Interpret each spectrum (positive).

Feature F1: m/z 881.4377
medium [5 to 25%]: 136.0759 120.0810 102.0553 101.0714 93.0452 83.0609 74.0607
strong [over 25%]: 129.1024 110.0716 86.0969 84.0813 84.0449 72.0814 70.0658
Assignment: Low-mass fragments fit 120.0810 C8H10N+, 110.0716 C5H8N3+, 102.0553 C4H8NO2+, 101.0714 C4H9N2O+, 93.0452 C5H5N2+, 86.0969 C5H12N+, 84.0813 C5H10N+, 84.0449 C4H6NO+, 83.0609 C4H7N2+, 74.0607 C3H8NO+, 72.0814 C4H10N+, 70.0658 C4H8N+. Possible markers: 120.0810 (phenylalanine immonium), 110.0716 (histidine immonium), 86.0969 (leucine or isoleucine immonium). RT 6.0 min.

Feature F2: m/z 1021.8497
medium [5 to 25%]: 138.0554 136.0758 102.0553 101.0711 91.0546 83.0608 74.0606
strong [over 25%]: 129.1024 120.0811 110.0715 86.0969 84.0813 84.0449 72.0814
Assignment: Low-mass fragments fit 138.0554 C7H8NO2+, 120.0811 C8H10N+, 110.0715 C5H8N3+, 102.0553 C4H8NO2+, 101.0711 C4H9N2O+, 91.0546 C7H7+, 86.0969 C5H12N+, 84.0813 C5H10N+, 84.0449 C4H6NO+, 83.0608 C4H7N2+, 74.0606 C3H8NO+, 72.0814 C4H10N+. Possible markers: 120.0811 (phenylalanine immonium), 110.0715 (histidine immonium), 86.0969 (leucine or isoleucine immonium). RT 6.0 min.

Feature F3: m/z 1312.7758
medium [5 to 25%]: 1246.3250 1136.9213 155.0815 [C7H11N2O2+] 103.0545 [C8H7+] 102.0555 [C4H8NO2+] 101.0713 [C4H9N2O+] 96.0449 [C5H6NO+] 93.0453 [C5H5N2+] 91.0546 [C7H7+]
strong [over 25%]: 138.0552 [C7H8NO2+] 136.0761 [C8H10NO+] 129.1024 [C6H13N2O+] 120.0811 [C8H10N+] 110.0716 [C5H8N3+]
Assignment: Ion formula probably C66H102N15O13+. RT 6.1 min.

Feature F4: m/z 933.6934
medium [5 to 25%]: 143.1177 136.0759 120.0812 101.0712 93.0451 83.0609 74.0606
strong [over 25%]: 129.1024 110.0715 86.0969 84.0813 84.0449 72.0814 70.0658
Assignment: Low-mass fragments fit 120.0812 C8H10N+, 110.0715 C5H8N3+, 101.0712 C4H9N2O+, 93.0451 C5H5N2+, 86.0969 C5H12N+, 84.0813 C5H10N+, 84.0449 C4H6NO+, 83.0609 C4H7N2+, 74.0606 C3H8NO+, 72.0814 C4H10N+, 70.0658 C4H8N+. Possible markers: 110.0715 (histidine immonium), 86.0969 (leucine or isoleucine immonium), 84.0813 (lysine or pipecolate immonium). RT 6.1 min.

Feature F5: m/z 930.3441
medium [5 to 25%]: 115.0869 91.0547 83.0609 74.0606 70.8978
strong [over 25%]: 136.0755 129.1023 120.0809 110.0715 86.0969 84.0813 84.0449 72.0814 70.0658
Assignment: Low-mass fragments fit 120.0809 C8H10N+, 115.0869 C5H11N2O+, 110.0715 C5H8N3+, 91.0547 C7H7+, 86.0969 C5H12N+, 84.0813 C5H10N+, 84.0449 C4H6NO+, 83.0609 C4H7N2+, 74.0606 C3H8NO+, 72.0814 C4H10N+, 70.0658 C4H8N+. Possible markers: 120.0809 (phenylalanine immonium), 110.0715 (histidine immonium), 86.0969 (leucine or isoleucine immonium). RT 6.1 min.

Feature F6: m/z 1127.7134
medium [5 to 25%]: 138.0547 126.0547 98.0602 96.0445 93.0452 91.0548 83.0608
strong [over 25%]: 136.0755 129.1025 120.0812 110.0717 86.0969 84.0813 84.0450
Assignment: Low-mass fragments fit 129.1025 C6H13N2O+, 120.0812 C8H10N+, 110.0717 C5H8N3+, 98.0602 C5H8NO+, 93.0452 C5H5N2+, 91.0548 C7H7+, 86.0969 C5H12N+, 84.0813 C5H10N+, 84.0450 C4H6NO+, 83.0608 C4H7N2+. Possible markers: 120.0812 (phenylalanine immonium), 110.0717 (histidine immonium), 86.0969 (leucine or isoleucine immonium). RT 6.2 min.

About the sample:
Acquired on: Q Exactive
This injection: run type: blank; method: C8 column, positive mode, Q Exactive
Title: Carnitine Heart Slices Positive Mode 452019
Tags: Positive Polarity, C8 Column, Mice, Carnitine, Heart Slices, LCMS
